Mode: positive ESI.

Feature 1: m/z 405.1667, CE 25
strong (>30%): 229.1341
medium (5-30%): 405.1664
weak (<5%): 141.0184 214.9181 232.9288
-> Mass differences fit C6H8O6 to 229.1341. Formula candidates: C20H25N2O7+ (52% of fragment height).

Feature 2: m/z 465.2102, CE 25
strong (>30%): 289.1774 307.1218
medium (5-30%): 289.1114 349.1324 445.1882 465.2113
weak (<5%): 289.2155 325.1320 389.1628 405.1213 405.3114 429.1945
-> Tentative composition C22H34NaO9+. This scan alone may not settle the call. (p = 0.76).
Fragment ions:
- 289.1774: C16H26NaO3+
- 465.2113: precursor

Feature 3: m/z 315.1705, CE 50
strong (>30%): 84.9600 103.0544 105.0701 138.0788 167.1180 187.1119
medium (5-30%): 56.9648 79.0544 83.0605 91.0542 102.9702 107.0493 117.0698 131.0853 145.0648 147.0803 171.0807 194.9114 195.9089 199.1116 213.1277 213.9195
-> Tentative composition C18H23N2O3+. (p = 0.54).
Fragment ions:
- 79.0544: C6H7+
- 83.0605: C4H7N2+
- 91.0542: C7H7+
- 103.0544: C8H7+
- 105.0701: C8H9+
- 107.0493: C7H7O+
- 117.0698: C9H9+
- 131.0853: C10H11+
- 138.0788: C7H10N2O+•
- 145.0648: C10H9O+
- 147.0803: C10H11O+
- 167.1180: C9H15N2O+
- 171.0807: C12H11O+
- 187.1119: C13H15O+
- 199.1116: C14H15O+
- 213.1277: C15H17O+

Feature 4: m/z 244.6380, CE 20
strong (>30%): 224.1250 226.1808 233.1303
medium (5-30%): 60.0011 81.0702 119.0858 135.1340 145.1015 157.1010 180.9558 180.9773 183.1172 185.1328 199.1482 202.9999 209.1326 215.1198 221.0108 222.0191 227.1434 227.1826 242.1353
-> Not annotated.

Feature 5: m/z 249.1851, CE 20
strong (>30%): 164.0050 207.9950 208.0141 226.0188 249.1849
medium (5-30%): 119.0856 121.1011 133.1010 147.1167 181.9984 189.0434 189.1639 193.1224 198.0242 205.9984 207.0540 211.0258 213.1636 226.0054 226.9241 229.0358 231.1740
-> Tentative composition C16H25O2+. Much of the strong signal is not assigned to this ion.

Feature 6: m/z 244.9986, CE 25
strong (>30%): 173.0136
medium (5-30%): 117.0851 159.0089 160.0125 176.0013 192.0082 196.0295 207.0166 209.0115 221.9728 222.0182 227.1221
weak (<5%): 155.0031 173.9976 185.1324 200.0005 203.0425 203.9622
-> Reads as iron adduct ion (FeC7H11NO5+). (p = 0.64).

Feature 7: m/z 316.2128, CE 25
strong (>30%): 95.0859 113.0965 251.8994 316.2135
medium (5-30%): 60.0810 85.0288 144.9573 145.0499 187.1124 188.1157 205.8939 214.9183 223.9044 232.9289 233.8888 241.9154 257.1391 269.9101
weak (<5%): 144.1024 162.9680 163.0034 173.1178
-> Tentatively the lipid CAR 9:1;O (C16H29NO5, [M+H]+). (p = 0.56).
Fragment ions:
- 60.0810: C3H10N+
- 85.0288: C4H5O2+
- 95.0859: C7H11+
- 113.0965: C7H13O+
- 144.1024: C7H14NO2+
- 145.0499: C6H9O4+
- 173.1178: C9H17O3+
- 187.1124: C13H15O+
- 257.1391: C13H21O5+ (C3H9N lost)
- 316.2135: precursor

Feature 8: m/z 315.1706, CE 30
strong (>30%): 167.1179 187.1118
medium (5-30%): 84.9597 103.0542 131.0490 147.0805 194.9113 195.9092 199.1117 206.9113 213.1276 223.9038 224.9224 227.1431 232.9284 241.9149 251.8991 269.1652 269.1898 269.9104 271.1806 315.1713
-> Ion C18H23N2O3+, likely [M+H]+ of C18H22N2O3; structure open. (p = 0.72).
Fragment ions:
- 103.0542: C8H7+
- 131.0490: C9H7O+
- 147.0805: C10H11O+
- 167.1179: C9H15N2O+
- 187.1118: C13H15O+
- 199.1117: C14H15O+
- 213.1276: C15H17O+
- 227.1431: C16H19O+ (C2H4N2O2 lost)
- 269.1652: C17H21N2O+ (CH2O2 lost)
- 271.1806: C17H23N2O+ (CO2 lost)
- 315.1713: precursor

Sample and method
Source given for the study: Homo sapiens
Dataset: Recurrent unidentified spectra of human urine (consensus spectra)
